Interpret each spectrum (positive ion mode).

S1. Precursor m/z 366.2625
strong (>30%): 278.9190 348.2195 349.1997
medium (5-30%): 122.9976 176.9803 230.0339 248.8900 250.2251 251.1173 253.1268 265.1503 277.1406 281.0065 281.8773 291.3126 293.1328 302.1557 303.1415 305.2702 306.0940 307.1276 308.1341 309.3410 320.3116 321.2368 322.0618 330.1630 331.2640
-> Ion formula probably C21H36NO4+. A better scan would help confirm this. Much of the strong signal is not assigned to this ion. Observed at 30.6 min.

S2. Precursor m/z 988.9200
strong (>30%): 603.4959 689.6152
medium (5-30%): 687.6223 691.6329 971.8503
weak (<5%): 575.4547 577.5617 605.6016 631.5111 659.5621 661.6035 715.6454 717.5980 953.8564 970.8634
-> Ion formula probably C63H120NO6+. The selected precursor is its M+2 isotope peak. Observed at 30.7 min.

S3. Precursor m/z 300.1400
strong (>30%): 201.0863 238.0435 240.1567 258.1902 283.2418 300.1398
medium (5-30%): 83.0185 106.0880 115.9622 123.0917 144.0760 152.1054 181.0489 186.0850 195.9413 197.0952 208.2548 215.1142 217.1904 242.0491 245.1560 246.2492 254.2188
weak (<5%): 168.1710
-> Unassigned. Observed at 31.1 min.

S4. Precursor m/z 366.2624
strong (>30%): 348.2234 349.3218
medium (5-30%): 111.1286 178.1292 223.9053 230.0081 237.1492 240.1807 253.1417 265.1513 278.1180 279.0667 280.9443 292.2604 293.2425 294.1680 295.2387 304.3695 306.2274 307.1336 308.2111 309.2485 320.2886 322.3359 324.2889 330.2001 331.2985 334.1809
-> Ion formula probably C21H36NO4+. Much of the strong signal is not assigned to this ion. Observed at 30.2 min.

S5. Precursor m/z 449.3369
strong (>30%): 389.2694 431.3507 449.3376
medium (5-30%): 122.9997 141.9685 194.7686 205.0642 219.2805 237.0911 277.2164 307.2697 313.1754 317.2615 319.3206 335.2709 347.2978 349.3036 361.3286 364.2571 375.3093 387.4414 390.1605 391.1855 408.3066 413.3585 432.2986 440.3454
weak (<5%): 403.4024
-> Ion formula probably C26H45N2O4+. A better scan would help confirm this. Observed at 31.4 min.

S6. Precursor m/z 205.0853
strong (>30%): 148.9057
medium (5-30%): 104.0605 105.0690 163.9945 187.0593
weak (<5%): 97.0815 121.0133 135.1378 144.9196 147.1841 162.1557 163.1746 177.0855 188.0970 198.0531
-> Ion formula probably C12H13O3+. A better scan would help confirm this. Much of the strong signal is not assigned to this ion. Observed at 30.8 min.

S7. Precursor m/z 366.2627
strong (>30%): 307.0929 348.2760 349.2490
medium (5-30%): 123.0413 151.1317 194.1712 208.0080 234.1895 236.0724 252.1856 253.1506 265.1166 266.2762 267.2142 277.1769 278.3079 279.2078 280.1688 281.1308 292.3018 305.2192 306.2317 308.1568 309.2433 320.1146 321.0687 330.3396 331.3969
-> Ion formula probably C21H36NO4+. Much of the strong signal is not assigned to this ion. Observed at 31.0 min.

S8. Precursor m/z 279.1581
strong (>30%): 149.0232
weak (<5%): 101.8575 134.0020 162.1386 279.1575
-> C16H23O4+; most likely C16H22O4 as [M+H]+. No structure assigned. Class: Benzene and substituted derivatives. Observed at 31.5 min.
Candidates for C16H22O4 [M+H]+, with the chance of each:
  26% Octyl hydrogen phthalate, CCCCCCCCOC(=O)c1ccccc1C(=O)O
  7% Dibutyl phthalate, CCCCOC(=O)c1ccccc1C(=O)OCCCC
  6% Diisobutyl phthalate, CC(C)COC(=O)c1ccccc1C(=O)OCC(C)C
  61% other
Assigned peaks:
  149.0232 C8H5O3+ loss of C8H18O
  279.1575 C16H23O4+ precursor

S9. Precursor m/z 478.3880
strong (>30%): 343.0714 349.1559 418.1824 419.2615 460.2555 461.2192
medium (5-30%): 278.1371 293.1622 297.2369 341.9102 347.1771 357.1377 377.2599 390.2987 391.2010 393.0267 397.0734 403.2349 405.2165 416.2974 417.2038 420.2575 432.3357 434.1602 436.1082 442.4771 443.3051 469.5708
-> Ion formula probably C29H52NO4+. Much of the strong signal is not assigned to this ion. Observed at 31.1 min.

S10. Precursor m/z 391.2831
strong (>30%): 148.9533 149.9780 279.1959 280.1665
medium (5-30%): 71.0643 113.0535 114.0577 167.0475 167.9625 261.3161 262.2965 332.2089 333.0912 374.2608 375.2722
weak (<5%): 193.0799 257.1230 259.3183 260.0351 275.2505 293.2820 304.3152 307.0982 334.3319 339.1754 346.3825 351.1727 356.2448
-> Ion formula C24H39O4+; adduct and structure open. A better scan would help confirm this. Much of the strong signal is not assigned to this ion. Observed at 30.9 min.

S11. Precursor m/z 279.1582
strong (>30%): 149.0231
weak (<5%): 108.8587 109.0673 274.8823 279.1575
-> C16H23O4+; most likely C16H22O4 as [M+H]+. No structure assigned. Class: Benzene and substituted derivatives. Observed at 30.1 min.
Candidates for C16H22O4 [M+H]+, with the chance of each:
  30% Diisobutyl phthalate, CC(C)COC(=O)c1ccccc1C(=O)OCC(C)C
  8% Dibutyl phthalate, CCCCOC(=O)c1ccccc1C(=O)OCCCC
  4% Octyl hydrogen phthalate, CCCCCCCCOC(=O)c1ccccc1C(=O)O
  3% 2-Methyl butyl propyl phthalate, CCCOC(=O)c1ccccc1C(=O)OCC(C)CC
  55% other
Assigned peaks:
  149.0231 C8H5O3+ loss of C8H18O
  279.1575 C16H23O4+ precursor

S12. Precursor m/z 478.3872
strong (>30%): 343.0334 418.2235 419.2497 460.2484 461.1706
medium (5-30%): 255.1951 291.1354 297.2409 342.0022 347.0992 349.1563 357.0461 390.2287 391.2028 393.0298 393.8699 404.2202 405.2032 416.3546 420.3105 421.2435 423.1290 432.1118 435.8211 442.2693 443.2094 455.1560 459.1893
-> Ion formula probably C29H52NO4+. A better scan would help confirm this. Much of the strong signal is not assigned to this ion. Observed at 30.2 min.

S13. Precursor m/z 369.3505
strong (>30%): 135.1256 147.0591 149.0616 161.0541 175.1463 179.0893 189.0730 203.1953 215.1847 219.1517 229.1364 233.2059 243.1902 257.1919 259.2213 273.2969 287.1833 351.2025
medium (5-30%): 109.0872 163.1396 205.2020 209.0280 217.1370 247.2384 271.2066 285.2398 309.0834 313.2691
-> Ion formula C27H45+; adduct and structure open. A better scan would help confirm this. Much of the strong signal is not assigned to this ion. Observed at 31.0 min.

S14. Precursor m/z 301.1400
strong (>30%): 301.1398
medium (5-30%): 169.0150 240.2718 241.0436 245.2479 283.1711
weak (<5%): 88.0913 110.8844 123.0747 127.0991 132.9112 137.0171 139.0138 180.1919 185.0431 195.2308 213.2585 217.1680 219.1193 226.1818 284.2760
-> Ion formula probably C16H22NaO4+. A better scan would help confirm this. Observed at 30.3 min.

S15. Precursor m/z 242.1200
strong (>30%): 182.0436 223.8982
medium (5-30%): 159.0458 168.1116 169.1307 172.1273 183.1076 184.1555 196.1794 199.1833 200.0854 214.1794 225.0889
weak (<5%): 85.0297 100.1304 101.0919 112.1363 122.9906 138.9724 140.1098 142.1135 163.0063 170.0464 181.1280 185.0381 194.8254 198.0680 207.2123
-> Ion formula probably C12H20NO2S+. A better scan would help confirm this. Much of the strong signal is not assigned to this ion. Observed at 31.1 min.

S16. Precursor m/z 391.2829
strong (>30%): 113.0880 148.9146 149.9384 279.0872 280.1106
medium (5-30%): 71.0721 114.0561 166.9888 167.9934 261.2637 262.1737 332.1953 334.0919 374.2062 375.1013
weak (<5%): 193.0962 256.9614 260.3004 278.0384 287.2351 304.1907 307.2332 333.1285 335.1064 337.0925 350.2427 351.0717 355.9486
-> Ion formula probably C24H39O4+. A better scan would help confirm this. Much of the strong signal is not assigned to this ion. Observed at 30.2 min.

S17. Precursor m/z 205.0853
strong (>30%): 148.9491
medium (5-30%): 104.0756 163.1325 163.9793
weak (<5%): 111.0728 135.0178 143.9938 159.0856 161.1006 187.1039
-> Ion formula probably C12H13O3+. A better scan would help confirm this. Much of the strong signal is not assigned to this ion. Observed at 30.4 min.

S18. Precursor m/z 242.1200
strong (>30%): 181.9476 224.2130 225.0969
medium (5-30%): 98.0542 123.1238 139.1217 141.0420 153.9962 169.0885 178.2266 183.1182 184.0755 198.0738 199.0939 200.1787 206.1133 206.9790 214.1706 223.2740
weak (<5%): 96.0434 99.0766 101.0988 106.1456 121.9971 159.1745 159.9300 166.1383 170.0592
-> Ion formula probably C12H20NO2S+. A better scan would help confirm this. Much of the strong signal is not assigned to this ion. Observed at 30.5 min.

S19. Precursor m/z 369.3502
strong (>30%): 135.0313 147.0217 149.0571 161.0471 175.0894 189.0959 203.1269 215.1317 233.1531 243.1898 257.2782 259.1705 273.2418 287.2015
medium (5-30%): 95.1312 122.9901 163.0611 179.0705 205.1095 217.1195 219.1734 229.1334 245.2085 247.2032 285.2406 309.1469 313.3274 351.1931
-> Ion formula C27H45+; adduct and structure open. A better scan would help confirm this. Much of the strong signal is not assigned to this ion. Observed at 30.5 min.

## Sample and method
Instrument: LTQ Velos ETD
Run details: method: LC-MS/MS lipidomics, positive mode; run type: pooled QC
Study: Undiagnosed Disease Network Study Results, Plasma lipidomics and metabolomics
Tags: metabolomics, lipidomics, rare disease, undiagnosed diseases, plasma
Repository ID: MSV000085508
